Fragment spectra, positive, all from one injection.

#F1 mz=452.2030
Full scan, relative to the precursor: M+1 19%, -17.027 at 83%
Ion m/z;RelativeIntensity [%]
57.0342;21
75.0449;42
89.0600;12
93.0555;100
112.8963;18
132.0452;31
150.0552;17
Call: Likely formula C21H26N2O8 ([M+NH4]+, ion C21H30N3O8+). A better scan would help confirm this. Confidence 0.88. Elutes at 2793 s. CE 30.
Candidates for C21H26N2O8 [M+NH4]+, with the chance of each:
- O=C(Nc1ccc(Cc2ccc(NC(=O)OCC(O)CO)cc2)cc1)OCC(O)CO (in silico) (0.17)
- O=C(Nc1ccc(Cc2ccc(NC(=O)OC(CO)CO)cc2)cc1)OC(CO)CO (0.05)
- not listed (0.78)
Assigned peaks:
- 150.0552 C8H8NO2+
- 132.0452 C8H6NO+
- 93.0555 C3H9O3+
- 89.0600 C4H9O2+
- 75.0449 C3H7O2+
- 57.0342 C3H5O+

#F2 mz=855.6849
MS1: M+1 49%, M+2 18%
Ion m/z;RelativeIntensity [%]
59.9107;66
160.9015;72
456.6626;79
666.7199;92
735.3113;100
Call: Tentative composition C52H96KO6+. This ion alone may not settle the call. Much of the strong signal is not assigned to this ion. Elutes at 2795 s. CE 30.

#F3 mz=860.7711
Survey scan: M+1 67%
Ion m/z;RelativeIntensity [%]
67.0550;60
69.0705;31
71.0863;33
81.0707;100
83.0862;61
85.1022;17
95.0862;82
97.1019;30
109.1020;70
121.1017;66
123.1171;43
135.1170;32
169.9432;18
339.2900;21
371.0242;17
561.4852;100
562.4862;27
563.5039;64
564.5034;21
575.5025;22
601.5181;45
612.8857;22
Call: Composition C54H102NO6+; not identified further. Confidence 1.00. Elutes at 2800 s. CE 30.
Assigned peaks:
- 563.5039 C36H67O4+
- 339.2900 C21H39O3+
- 135.1170 C10H15+
- 123.1171 C9H15+
- 121.1017 C9H13+
- 109.1020 C8H13+
- 97.1019 C7H13+
- 95.0862 C7H11+
- 85.1022 C6H13+
- 83.0862 C6H11+
- 81.0707 C6H9+
- 71.0863 C5H11+
- 69.0705 C5H9+
- 67.0550 C5H7+

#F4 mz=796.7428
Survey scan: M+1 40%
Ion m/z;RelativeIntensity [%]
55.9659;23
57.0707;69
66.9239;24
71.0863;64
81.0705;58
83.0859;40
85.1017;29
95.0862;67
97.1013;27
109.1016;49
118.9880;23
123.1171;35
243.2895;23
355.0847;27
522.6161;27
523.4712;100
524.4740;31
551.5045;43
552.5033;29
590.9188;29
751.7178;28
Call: No confident match or formula. Elutes at 2812 s. CE 30.

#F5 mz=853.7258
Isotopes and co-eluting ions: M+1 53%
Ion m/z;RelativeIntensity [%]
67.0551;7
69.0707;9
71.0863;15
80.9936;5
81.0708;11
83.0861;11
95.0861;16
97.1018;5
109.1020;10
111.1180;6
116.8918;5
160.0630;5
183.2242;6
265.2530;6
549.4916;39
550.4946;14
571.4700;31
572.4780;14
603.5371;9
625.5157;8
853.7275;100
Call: Composition C53H98NaO6+; not identified further. This ion alone may not settle the call. Confidence 0.98. Elutes at 2821 s. CE 30.
Assigned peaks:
- 853.7275 precursor
- 603.5371 C39H71O4+
- 571.4700 C35H64NaO4+
- 265.2530 C18H33O+
- 111.1180 C8H15+
- 109.1020 C8H13+
- 97.1018 C7H13+
- 95.0861 C7H11+
- 83.0861 C6H11+
- 81.0708 C6H9+
- 71.0863 C5H11+
- 69.0707 C5H9+
- 67.0551 C5H7+

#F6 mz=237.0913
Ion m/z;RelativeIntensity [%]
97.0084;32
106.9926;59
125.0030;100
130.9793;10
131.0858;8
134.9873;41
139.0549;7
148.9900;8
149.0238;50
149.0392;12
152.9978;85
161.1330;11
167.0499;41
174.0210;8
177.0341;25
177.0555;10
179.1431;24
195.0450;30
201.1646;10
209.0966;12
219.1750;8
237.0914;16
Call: Unassigned. The spectrum may be mixed. Elutes at 2848 s. CE 30.

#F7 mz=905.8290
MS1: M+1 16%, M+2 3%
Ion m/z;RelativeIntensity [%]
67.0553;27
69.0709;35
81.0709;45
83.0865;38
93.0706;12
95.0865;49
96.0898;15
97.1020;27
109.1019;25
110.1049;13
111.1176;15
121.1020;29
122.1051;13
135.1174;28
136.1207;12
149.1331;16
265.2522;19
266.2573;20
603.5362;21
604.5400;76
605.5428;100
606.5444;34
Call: Tentative composition C56H109N2O6+. This ion alone may not settle the call. Confidence 0.65. Elutes at 2869 s. CE 30.
Assigned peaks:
- 603.5362 C39H71O4+
- 149.1331 C11H17+
- 135.1174 C10H15+
- 121.1020 C9H13+
- 111.1176 C8H15+
- 109.1019 C8H13+
- 97.1020 C7H13+
- 95.0865 C7H11+
- 93.0706 C7H9+
- 83.0865 C6H11+
- 81.0709 C6H9+
- 69.0709 C5H9+
- 67.0553 C5H7+

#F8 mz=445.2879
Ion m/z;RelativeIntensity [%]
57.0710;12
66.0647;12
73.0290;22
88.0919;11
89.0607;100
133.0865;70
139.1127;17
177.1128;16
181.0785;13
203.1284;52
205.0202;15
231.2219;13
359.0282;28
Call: Unassigned. Elutes at 2869 s. CE 30.

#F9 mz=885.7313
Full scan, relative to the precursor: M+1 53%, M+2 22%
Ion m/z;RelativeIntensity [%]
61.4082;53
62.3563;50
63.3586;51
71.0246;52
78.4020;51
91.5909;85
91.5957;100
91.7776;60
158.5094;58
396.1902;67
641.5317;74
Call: Composition C54H102KO6+; not identified further. This ion alone may not settle the call. Much of the strong signal is not assigned to this ion. Elutes at 2882 s. CE 30.

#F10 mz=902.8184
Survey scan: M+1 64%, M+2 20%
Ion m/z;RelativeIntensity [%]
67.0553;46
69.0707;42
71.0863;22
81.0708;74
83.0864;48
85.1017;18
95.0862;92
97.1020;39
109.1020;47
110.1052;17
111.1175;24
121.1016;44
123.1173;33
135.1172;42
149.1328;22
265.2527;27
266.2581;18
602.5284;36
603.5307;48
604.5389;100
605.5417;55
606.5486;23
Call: Composition C57H108NO6+; not identified further. Likely class: Glycerolipids. Confidence 0.97. Elutes at 2883 s. CE 30.
Assigned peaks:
- 606.5486 C38H72NO4+
- 602.5284 C39H70O4+•
- 265.2527 C18H33O+
- 149.1328 C11H17+
- 135.1172 C10H15+
- 123.1173 C9H15+
- 121.1016 C9H13+
- 111.1175 C8H15+
- 109.1020 C8H13+
- 97.1020 C7H13+
- 95.0862 C7H11+
- 85.1017 C6H13+
- 83.0864 C6H11+
- 81.0708 C6H9+
- 71.0863 C5H11+
- 69.0707 C5H9+
- 67.0553 C5H7+

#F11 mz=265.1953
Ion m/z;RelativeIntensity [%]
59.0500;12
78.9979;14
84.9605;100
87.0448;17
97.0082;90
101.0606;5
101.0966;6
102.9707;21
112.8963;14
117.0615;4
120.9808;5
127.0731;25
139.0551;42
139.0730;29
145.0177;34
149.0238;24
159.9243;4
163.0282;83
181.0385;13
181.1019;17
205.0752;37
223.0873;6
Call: Not annotated. The spectrum may be mixed. Elutes at 2885 s. CE 30.

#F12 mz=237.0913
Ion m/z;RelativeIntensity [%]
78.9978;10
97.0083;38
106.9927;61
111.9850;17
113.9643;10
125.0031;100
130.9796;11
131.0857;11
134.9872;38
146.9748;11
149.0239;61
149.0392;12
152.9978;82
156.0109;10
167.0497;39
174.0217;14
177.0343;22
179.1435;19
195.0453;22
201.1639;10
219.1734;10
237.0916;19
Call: No confident match or formula. The spectrum may be mixed. Elutes at 2915 s. CE 30.

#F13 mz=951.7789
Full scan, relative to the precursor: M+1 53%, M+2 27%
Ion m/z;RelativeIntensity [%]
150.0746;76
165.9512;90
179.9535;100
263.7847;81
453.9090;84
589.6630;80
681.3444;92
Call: Tentative composition C59H108KO6+. This ion alone may not settle the call. Much of the strong signal is not assigned to this ion. Elutes at 2927 s. CE 30.

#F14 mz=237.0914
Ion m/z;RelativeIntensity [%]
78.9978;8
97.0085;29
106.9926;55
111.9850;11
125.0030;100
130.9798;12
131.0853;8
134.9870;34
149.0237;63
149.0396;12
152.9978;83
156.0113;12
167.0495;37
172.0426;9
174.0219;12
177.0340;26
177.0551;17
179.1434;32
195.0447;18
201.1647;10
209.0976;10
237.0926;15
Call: Not annotated. The spectrum may be mixed. Elutes at 2975 s. CE 30.

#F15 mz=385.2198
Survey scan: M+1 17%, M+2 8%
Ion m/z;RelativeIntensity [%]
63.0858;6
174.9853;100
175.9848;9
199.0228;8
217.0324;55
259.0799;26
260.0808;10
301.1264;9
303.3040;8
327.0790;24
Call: Tentative formulas, best first: C18H34NaO7+ (57% of fragment height). Elutes at 2980 s. CE 30.

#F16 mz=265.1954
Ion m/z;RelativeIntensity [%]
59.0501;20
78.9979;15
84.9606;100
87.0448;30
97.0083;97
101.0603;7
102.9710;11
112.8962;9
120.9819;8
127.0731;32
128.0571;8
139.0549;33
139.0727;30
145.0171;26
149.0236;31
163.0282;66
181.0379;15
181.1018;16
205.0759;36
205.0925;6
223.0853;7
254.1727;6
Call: No confident match or formula. The spectrum may be mixed. Elutes at 2988 s. CE 30.

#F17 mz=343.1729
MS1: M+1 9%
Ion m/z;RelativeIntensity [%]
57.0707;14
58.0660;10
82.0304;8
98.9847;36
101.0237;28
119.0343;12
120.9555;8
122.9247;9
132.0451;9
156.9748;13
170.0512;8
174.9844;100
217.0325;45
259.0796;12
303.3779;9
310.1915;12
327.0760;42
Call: Unassigned. Elutes at 3030 s. CE 30.

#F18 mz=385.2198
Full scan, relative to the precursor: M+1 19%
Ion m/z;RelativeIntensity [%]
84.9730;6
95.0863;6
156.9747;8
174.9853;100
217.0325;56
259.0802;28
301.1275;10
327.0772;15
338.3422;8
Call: Tentative formulas, best first: C18H34NaO7+ (77% of fragment height); C24H33O2S+ (63% of fragment height). The first would be C18H34O7 as [M+Na]+. Assuming C18H34NaO7+: peaks explained: 301.1275 C12H22NaO7+, 259.0802 C9H16NaO7+, 217.0325 C6H10NaO7+, 174.9853 C3H4NaO7+, 156.9747 C3H2NaO6+, 95.0863 C7H11+. Elutes at 3036 s. CE 30.

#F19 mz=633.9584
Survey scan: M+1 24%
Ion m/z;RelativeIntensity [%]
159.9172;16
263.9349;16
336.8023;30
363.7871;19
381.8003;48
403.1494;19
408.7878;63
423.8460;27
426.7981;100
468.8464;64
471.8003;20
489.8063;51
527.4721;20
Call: Reads as inorganic or metal-containing ion. Confidence 0.80. Elutes at 3043 s. CE 30.

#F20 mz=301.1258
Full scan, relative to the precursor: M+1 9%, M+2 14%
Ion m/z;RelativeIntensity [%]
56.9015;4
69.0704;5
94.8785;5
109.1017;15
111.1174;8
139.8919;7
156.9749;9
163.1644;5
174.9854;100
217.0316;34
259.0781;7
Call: Not annotated. Elutes at 3056 s. CE 30.

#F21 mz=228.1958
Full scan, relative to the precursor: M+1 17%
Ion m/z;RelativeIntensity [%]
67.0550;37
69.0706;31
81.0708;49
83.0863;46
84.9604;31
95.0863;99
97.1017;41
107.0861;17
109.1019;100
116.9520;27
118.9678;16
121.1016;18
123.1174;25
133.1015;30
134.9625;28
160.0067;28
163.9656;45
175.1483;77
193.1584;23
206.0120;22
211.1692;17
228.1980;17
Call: Likely formula C13H25NO2 ([M+H]+, ion C13H26NO2+). Confidence 0.81. Elutes at 3059 s. CE 30.
Assigned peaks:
- 228.1980 precursor
- 211.1692 C13H23O2+ (NH3 lost)
- 193.1584 C13H21O+ (H2O + NH3 lost)
- 175.1483 C13H19+ (2 H2O + NH3 lost)
- 133.1015 C10H13+ (C3H13NO2 lost)
- 123.1174 C9H15+ (C4H11NO2 lost)
- 121.1016 C9H13+ (C4H13NO2 lost)
- 109.1019 C8H13+ (C5H13NO2 lost)
- 107.0861 C8H11+ (C5H15NO2 lost)
- 97.1017 C7H13+ (C6H13NO2 lost)
- 95.0863 C7H11+ (C6H15NO2 lost)
- 83.0863 C6H11+ (C7H15NO2 lost)
- 81.0708 C6H9+ (C7H17NO2 lost)
- 69.0706 C5H9+ (C8H17NO2 lost)
- 67.0550 C5H7+ (C8H19NO2 lost)

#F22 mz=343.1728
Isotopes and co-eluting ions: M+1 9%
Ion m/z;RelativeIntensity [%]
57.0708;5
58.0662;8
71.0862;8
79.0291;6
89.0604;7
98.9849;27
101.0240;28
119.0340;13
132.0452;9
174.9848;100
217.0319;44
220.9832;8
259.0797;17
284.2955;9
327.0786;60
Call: Unassigned. Elutes at 3081 s. CE 30.

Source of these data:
Source given for the study: Reticulitermes speratus
MS platform: Q Exactive
Run details: organism: Reticulitermes speratus; isolate: SMC_MT548; tissue: Soldier midgut content
Repository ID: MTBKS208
